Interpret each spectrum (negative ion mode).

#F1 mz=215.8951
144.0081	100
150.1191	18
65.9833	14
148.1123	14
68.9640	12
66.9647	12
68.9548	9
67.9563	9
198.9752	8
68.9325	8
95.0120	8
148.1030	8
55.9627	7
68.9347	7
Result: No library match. No formula scored well. Elutes at 0.2 min. Collision energy 35.

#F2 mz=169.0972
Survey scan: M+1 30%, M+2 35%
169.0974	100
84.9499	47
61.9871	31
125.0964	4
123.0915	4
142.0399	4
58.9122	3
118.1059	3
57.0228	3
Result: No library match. No formula scored well. By mass alone: 125.0964 C8H13O-, 123.0915 C7H11N2-. Elutes at 0.9 min. Collision energy 35.

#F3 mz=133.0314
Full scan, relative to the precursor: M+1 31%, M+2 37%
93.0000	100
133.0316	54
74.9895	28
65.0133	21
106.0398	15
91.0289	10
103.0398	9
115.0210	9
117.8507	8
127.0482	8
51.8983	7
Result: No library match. No formula scored well. Elutes at 0.9 min. Collision energy 35.

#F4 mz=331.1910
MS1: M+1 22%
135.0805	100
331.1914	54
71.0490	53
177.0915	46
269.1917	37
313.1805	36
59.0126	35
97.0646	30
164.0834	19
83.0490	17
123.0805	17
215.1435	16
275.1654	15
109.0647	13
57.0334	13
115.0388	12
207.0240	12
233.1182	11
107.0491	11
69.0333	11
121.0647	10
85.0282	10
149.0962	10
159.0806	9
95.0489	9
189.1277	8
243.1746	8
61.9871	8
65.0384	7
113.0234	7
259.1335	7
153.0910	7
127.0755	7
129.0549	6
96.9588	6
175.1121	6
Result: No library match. No formula scored well. By mass alone: 149.0962 C10H13O-, 135.0805 C9H11O-, 129.0549 C6H9O3-, 127.0755 C7H11O2-, 123.0805 C8H11O-, 115.0388 C5H7O3-, 113.0234 C5H5O3-, 85.0282 C4H5O2-, 65.0384 C5H5-, 59.0126 C2H3O2-, 57.0334 C3H5O-. Elutes at 1.4 min. Collision energy 35.

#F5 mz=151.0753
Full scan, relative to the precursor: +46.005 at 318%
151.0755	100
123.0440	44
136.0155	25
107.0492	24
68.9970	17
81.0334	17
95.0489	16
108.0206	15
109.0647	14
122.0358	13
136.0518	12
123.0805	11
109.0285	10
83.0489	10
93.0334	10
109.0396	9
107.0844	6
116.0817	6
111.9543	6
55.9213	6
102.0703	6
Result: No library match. No formula scored well. Neutral losses: CO to 123.0805, C2H4 to 123.0440, C2H2O to 109.0647, C3H6 to 109.0285. By mass alone: 123.0805 C8H11O-, 123.0440 C7H7O2-, 109.0396 C5H5N2O-, 109.0285 C6H5O2-. Elutes at 1.6 min. Collision energy 35.

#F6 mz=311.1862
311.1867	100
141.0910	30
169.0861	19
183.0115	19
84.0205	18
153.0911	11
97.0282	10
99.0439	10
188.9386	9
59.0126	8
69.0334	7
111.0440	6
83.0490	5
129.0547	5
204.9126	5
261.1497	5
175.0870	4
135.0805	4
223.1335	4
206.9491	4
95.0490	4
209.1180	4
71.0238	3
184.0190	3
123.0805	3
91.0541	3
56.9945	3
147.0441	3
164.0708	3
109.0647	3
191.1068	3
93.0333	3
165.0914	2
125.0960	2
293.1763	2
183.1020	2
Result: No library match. No formula scored well. By mass alone: 169.0861 C9H13O3-, 153.0911 C9H13O2-, 141.0910 C8H13O2-, 135.0805 C9H11O-, 129.0547 C6H9O3-, 125.0960 C8H13O-, 123.0805 C8H11O-, 91.0541 C7H7-, 71.0238 C2H3N2O-, 59.0126 C2H3O2-. The spectrum may be mixed. Elutes at 1.8 min. Collision energy 35.

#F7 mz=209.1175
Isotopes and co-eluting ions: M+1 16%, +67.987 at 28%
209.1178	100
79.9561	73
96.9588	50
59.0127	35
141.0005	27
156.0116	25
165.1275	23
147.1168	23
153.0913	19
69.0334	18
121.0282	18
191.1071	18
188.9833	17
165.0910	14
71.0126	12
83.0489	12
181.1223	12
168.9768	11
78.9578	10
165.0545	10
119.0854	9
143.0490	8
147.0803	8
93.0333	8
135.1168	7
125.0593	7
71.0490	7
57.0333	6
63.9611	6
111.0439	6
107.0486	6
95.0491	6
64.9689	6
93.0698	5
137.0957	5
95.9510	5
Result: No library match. No formula scored well. Neutral losses: C2H2O3 to 135.1168. By mass alone: 165.1275 C11H17O-, 165.0910 C10H13O2-, 153.0913 C9H13O2-, 147.1168 C11H15-, 135.1168 C10H15-, 119.0854 C9H11-, 93.0698 C7H9-, 71.0126 C3H3O2-, 59.0127 C2H3O2-, 57.0333 C3H5O-. Elutes at 1.8 min. Collision energy 35.

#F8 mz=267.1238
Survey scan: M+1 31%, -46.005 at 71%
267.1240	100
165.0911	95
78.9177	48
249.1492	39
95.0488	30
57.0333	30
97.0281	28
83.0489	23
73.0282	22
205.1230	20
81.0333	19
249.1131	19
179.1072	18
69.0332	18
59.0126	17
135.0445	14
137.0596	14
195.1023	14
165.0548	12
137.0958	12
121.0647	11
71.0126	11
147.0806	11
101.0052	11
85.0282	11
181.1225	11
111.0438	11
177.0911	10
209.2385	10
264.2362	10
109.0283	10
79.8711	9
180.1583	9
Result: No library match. No formula scored well. Neutral losses: C3H2O3 to 181.1225, C6H10O4 to 121.0647. By mass alone: 165.0911 C10H13O2-, 85.0282 C4H5O2-, 73.0282 C3H5O2-, 71.0126 C3H3O2-, 59.0126 C2H3O2-, 57.0333 C3H5O-. Elutes at 1.9 min. Collision energy 35.

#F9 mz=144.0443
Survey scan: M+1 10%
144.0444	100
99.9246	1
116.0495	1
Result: Ion formula C9H6NO-; adduct and structure open. A better scan would help confirm this. Elutes at 2.0 min. Collision energy 35.

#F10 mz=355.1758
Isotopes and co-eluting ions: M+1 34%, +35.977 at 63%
123.0804	100 = C8H11O-
223.0973	74
167.0703	65 = C9H11O3- loss of C9H16O4
83.0488	64 = C5H7O-
87.0077	64 = C3H3O3-
355.1754	61 = C18H27O7- (precursor)
151.0754	54 = C9H11O2-
169.0862	53 = C9H13O3- loss of C9H14O4
111.0439	49 = C6H7O2-
181.0860	47 = C10H13O3- loss of C8H14O4
95.0490	46 = C6H7O-
109.0646	45 = C7H9O-
161.0962	41 = C11H13O- loss of C7H14O6
129.0543	38 = C6H9O3-
81.0333	38 = C5H5O-
97.0647	35 = C6H9O-
179.1068	35 = C11H15O2- loss of C7H12O5
59.0126	34 = C2H3O2-
61.9871	34
71.0125	31 = C3H3O2-
135.0803	30 = C9H11O-
337.1654	30
93.0332	30 = C6H5O-
125.0595	29 = C7H9O2-
69.0333	29 = C4H5O-
97.0283	28 = C5H5O2-
121.0647	28 = C8H9O-
123.0439	28 = C7H7O2-
139.0754	27 = C8H11O2-
57.0333	26 = C3H5O-
149.0960	26 = C10H13O-
319.1549	26
85.0282	24 = C4H5O2-
137.0596	23 = C8H9O2-
113.0595	21 = C6H9O2-
143.0706	21 = C7H11O3-
Result: Best ion formula, uncertain: C18H27O7-. Estimated probability 0.81. Elutes at 2.1 min. Collision energy 35.

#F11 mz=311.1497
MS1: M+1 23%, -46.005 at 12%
123.0803	100 = C8H11O- loss of C8H12O5
183.0113	88
167.0703	64 = C9H11O3- loss of C7H12O3
311.1495	58 = C16H23O6- (precursor)
95.0490	42 = C6H7O-
135.0804	41 = C9H11O- loss of C7H12O5
188.9383	32
83.0490	31 = C5H7O-
59.0126	28 = C2H3O2-
97.0283	27 = C5H5O2-
81.0333	27 = C5H5O-
129.0545	25 = C6H9O3- loss of C10H14O3
151.0756	24 = C9H11O2- loss of C7H12O4
275.1293	24
293.1389	24
113.0597	23 = C6H9O2- loss of C10H14O4
125.0598	23 = C7H9O2- loss of C9H14O4
84.0204	23
85.0282	22 = C4H5O2-
161.0959	21 = C11H13O- loss of C5H10O5
181.0861	20 = C10H13O3- loss of C6H10O3
121.0646	20 = C8H9O- loss of C8H14O5
111.0439	19 = C6H7O2-
99.0438	18 = C5H7O2-
93.0332	17 = C6H5O-
231.1382	16
169.0859	16 = C9H13O3- loss of C7H10O3
143.0703	16 = C7H11O3- loss of C9H12O3
219.8268	16
97.0646	16 = C6H9O-
184.0188	16
204.9125	15
69.0333	14 = C4H5O-
109.0647	13 = C7H9O-
179.1067	13 = C11H15O2- loss of C5H8O4
165.0910	12 = C10H13O2- loss of C6H10O4
Result: Best ion formula, uncertain: C16H23O6-. Estimated probability 0.78. Elutes at 2.2 min. Collision energy 35.

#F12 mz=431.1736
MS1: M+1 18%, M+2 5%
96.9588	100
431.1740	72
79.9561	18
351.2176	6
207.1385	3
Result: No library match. Tentative formulas, best first: C20H31O8S- 0.33. Elutes at 2.2 min. Collision energy 35.

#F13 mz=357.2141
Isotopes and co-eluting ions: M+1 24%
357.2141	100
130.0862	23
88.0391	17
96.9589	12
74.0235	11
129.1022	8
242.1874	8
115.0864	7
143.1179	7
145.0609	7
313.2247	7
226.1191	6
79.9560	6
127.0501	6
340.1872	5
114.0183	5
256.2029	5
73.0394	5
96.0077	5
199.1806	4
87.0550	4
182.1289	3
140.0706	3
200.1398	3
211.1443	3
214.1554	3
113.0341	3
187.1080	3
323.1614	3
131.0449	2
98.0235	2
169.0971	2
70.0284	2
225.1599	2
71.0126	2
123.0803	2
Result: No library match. No formula scored well. By mass alone: 143.1179 C7H15N2O-, 140.0706 C7H10NO2-, 130.0862 C6H12NO2-, 129.1022 C6H13N2O-, 115.0864 C5H11N2O-, 114.0183 C4H4NO3-, 113.0341 C4H5N2O2-, 98.0235 C4H4NO2-, 96.0077 C4H2NO2-, 88.0391 C3H6NO2-, 87.0550 C3H7N2O-, 74.0235 C2H4NO2-, 73.0394 C2H5N2O-, 71.0126 C3H3O2-, 70.0284 C3H4NO-. Elutes at 2.3 min. Collision energy 35.

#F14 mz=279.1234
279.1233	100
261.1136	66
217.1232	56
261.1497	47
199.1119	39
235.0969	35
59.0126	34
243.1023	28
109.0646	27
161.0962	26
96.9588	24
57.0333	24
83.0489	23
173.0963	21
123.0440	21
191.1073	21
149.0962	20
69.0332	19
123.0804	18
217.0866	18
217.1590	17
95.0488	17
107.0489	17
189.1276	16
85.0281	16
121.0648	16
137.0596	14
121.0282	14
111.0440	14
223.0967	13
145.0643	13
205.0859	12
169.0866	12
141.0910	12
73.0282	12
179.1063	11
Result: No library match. No formula scored well. By mass alone: 149.0962 C10H13O-, 141.0910 C8H13O2-, 123.0440 C7H7O2-, 121.0648 C8H9O-, 85.0281 C4H5O2-, 73.0282 C3H5O2-, 59.0126 C2H3O2-, 57.0333 C3H5O-. Elutes at 2.3 min. Collision energy 35.

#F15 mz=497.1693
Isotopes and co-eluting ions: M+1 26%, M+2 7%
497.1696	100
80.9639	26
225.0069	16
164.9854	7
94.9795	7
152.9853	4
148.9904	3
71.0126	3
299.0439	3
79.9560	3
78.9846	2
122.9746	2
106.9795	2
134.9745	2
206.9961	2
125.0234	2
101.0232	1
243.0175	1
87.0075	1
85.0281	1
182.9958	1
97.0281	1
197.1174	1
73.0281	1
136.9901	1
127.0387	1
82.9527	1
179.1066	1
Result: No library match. No formula scored well. By mass alone: 125.0234 C6H5O3-, 101.0232 C4H5O3-, 87.0075 C3H3O3-, 85.0281 C4H5O2-, 71.0126 C3H3O2-. Elutes at 2.3 min. Collision energy 35.

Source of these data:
Acquired on: Q Exactive
Setting: Puget Sound seawater, 8 m depth, summer
Dose: 90 nM
Material: marine particulate matter on filter
Latitude and longitude as deposited: 48.15 N, 123.01 W
Method: HILIC negative mode DDA
Treatment: 13C7,15N-labelled homarine
Time: 96 hours
Data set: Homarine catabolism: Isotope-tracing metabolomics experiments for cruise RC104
